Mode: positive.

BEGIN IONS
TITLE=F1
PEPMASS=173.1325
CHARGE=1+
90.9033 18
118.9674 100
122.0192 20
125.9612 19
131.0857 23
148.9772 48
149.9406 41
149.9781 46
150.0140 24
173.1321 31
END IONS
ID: Composition C13H17+; not identified further. A better scan would help confirm this. Much of the strong signal is not assigned to this ion. Elutes at 354 s.

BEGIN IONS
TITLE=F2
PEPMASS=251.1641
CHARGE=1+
67.0545 2 C5H7+
81.0700 3 C6H9+
95.0856 8 C7H11+
109.0648 3 C7H9O+
135.0805 2 C9H11O+
229.0748 12
251.1642 100 precursor
END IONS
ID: Composition C15H23O3+; not identified further. Elutes at 351 s.

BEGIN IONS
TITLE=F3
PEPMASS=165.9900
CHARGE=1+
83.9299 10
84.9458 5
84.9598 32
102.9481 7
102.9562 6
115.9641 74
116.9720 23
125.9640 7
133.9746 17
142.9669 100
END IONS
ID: Reads as inorganic or metal-containing ion. Elutes at 357 s.

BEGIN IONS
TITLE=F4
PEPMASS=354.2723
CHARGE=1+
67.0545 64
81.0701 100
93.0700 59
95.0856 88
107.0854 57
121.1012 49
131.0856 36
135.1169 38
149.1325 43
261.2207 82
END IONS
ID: Ion formula probably C21H37O4+. What was isolated is the M+1 isotope of that ion. Elutes at 359 s.

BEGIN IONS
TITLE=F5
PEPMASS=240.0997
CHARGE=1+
76.0949 8
82.0018 6
86.0964 60 C5H12N+
87.9215 5
110.9178 6
124.9998 74 C2H6O4P+
174.1823 6
181.0257 52 C5H10O5P+ loss of C3H9N
184.0737 7 C5H15NO4P+ loss of C3H4O
240.0994 100 precursor
END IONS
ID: Tentatively C[N+](C)(C)CCOP(=O)(O)OCCC=O or a related isomer (C8H19NO5P, [M]+). Likely class: Organic phosphoric acids and derivatives. Elutes at 357 s.
Candidates, with the chance of each: 0.30 Glycero-3-phosphocholine, C[N+](C)(C)CCOP(=O)([O-])OCC(O)CO as [M+H-H2O]+; 0.21 C[N+](C)(C)CCOP(=O)(O)OCCC=O as [M]+; 0.06 C[N+](C)(C)CCOP(=O)([O-])OCC1CO1 as [M+H]+; 0.06 2-oxopropyl 2-(trimethylazaniumyl)ethyl phosphate, CC(=O)COP(=O)([O-])OCC[N+](C)(C)C as [M]+; 0.37 something else

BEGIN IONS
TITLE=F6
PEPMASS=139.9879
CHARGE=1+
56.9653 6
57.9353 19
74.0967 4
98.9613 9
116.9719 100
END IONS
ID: Reads as inorganic or metal-containing ion. A better scan would help confirm this. Elutes at 359 s.

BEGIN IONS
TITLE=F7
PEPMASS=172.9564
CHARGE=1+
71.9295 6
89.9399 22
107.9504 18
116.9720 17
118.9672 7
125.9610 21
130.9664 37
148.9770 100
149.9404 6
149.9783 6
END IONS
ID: Reads as inorganic or metal-containing ion. Elutes at 358 s.

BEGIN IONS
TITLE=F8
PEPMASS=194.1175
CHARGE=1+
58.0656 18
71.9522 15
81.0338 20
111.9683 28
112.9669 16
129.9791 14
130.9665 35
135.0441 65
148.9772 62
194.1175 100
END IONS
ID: [M]+ of C11H16NO2; best candidate, uncertain: (4-carboxyphenyl)methyl-trimethylazanium, C[N+](C)(C)Cc1ccc(C(=O)O)cc1. Elutes at 351 s.

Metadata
Organism: Mus musculus
Mass spectrometer: Q Exactive
Sample metadata: material: ovary; sex: female; method: C18 reverse phase, positive ESI, Q Exactive; extract: methanol-water (1:1)
Study: ABX 3D Mouse Plates 17-21
Keywords: Antibiotics, mouse models
MassIVE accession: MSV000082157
